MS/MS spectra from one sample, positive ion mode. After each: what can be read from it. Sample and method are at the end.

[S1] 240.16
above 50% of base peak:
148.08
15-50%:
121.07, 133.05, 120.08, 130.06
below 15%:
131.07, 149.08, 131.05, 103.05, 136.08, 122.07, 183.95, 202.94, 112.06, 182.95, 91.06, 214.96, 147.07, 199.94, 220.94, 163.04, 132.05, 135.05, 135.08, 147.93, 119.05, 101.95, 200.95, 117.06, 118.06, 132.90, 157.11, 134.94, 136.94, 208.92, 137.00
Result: Best ion formula, uncertain: C13H22NO3+. Eluted at 1.0 min.

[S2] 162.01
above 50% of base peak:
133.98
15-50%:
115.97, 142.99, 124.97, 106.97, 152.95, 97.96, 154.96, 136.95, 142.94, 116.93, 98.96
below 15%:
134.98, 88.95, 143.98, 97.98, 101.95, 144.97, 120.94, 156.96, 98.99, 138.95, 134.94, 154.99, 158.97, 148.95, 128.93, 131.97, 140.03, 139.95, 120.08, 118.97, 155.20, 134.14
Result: Reads as inorganic or metal-containing ion. Estimated probability 0.80. Eluted at 1.0 min.

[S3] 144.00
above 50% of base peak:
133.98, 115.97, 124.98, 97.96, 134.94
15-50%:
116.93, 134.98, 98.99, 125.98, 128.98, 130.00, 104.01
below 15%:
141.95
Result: Reads as inorganic or metal-containing ion. Estimated probability 0.80. Eluted at 1.0 min.

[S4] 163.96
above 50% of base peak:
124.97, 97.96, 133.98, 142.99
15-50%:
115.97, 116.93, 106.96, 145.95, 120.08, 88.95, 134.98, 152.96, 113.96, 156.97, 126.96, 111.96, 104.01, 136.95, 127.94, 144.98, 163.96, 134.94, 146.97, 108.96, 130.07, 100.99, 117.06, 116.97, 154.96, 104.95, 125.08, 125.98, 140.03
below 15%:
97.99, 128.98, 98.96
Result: Reads as inorganic or metal-containing ion. Estimated probability 0.80. Eluted at 1.0 min.

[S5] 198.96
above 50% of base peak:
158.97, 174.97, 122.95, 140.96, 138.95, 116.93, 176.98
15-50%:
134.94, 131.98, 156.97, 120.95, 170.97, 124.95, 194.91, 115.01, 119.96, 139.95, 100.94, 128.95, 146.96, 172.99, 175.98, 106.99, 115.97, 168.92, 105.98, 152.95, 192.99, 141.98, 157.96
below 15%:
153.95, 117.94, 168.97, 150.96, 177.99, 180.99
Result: Reads as inorganic or metal-containing ion. Estimated probability 0.80. Eluted at 1.0 min.

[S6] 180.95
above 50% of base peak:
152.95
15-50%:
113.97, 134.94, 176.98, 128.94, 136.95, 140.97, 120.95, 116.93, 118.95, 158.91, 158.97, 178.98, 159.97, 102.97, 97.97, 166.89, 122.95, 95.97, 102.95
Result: Reads as inorganic or metal-containing ion. Estimated probability 0.65. Eluted at 1.1 min.

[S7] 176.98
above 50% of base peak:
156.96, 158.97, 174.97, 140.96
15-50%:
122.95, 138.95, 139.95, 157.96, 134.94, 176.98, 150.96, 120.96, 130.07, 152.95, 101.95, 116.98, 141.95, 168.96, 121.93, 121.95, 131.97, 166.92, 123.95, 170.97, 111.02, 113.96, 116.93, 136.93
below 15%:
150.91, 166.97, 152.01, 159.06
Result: Reads as inorganic or metal-containing ion. Estimated probability 0.80. Eluted at 1.1 min.

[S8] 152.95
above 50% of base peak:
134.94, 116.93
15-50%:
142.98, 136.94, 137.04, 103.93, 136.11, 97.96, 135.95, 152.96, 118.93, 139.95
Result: Reads as inorganic or metal-containing ion. Estimated probability 0.65. Eluted at 1.1 min.

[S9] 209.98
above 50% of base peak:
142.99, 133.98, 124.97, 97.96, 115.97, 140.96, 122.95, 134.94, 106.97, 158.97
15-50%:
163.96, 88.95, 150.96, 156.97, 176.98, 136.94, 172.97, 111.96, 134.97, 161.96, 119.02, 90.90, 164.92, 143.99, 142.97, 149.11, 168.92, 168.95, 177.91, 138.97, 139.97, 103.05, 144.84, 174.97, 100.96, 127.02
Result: Reads as inorganic or metal-containing ion. Estimated probability 0.65. Eluted at 1.1 min.

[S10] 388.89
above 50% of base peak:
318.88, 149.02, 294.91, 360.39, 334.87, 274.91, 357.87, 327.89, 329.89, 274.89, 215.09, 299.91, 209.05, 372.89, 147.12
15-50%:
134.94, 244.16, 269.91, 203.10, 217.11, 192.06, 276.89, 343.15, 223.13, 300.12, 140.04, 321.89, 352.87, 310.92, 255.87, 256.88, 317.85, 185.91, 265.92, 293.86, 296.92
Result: Reads as inorganic or metal-containing ion. Estimated probability 0.65. Eluted at 1.2 min.

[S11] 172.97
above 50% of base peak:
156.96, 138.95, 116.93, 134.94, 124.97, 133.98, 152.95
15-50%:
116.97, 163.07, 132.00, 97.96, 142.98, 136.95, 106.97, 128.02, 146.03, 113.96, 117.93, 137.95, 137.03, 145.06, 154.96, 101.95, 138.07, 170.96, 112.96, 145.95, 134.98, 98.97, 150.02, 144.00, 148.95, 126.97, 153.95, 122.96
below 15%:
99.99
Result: Reads as inorganic or metal-containing ion. Estimated probability 0.65. Eluted at 1.2 min.

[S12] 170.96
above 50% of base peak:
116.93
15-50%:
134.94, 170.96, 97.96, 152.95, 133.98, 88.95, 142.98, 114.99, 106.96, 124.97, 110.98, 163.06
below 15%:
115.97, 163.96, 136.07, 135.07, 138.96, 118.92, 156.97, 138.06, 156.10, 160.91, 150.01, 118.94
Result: Reads as inorganic or metal-containing ion. Estimated probability 0.65. Eluted at 1.3 min.

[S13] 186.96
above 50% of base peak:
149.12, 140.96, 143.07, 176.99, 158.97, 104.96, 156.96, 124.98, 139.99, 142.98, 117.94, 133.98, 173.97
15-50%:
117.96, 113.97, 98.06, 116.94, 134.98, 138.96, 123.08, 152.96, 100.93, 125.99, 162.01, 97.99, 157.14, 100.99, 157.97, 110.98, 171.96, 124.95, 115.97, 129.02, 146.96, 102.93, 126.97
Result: Reads as inorganic or metal-containing ion. Estimated probability 0.65. Eluted at 1.3 min.

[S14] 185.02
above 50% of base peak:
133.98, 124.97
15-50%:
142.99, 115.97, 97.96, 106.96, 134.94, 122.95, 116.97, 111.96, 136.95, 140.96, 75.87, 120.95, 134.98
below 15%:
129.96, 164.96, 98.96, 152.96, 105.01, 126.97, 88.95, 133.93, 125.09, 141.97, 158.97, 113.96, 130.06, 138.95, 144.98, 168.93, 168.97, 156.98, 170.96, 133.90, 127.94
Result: Reads as inorganic or metal-containing ion. Estimated probability 0.65. Eluted at 1.3 min.

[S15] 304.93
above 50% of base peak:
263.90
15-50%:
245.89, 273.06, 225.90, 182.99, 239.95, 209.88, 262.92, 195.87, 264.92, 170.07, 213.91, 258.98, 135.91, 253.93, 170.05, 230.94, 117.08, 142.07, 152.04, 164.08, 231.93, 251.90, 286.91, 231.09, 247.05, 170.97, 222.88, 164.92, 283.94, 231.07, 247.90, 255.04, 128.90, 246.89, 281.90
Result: Reads as inorganic or metal-containing ion. Estimated probability 0.65. Eluted at 1.3 min.

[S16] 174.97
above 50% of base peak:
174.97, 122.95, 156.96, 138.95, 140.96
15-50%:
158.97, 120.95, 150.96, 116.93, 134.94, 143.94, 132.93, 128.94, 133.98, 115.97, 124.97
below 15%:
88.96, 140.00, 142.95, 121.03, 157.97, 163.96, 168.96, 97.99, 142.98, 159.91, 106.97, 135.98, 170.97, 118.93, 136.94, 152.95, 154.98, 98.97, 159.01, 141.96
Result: Reads as inorganic or metal-containing ion. Estimated probability 0.65. Eluted at 1.3 min.

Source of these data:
Source: Homo sapiens
Mass spectrometer: maXis
Preparation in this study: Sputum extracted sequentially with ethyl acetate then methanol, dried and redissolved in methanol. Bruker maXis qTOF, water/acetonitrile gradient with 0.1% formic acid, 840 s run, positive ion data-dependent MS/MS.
Extract: ethyl acetate then methanol
Method: Bruker maXis qTOF, positive mode, LC-MS/MS
Clinical group: cystic fibrosis
Material: sputum
Study: CF Sputum Samples Exacerbation Longitudinal
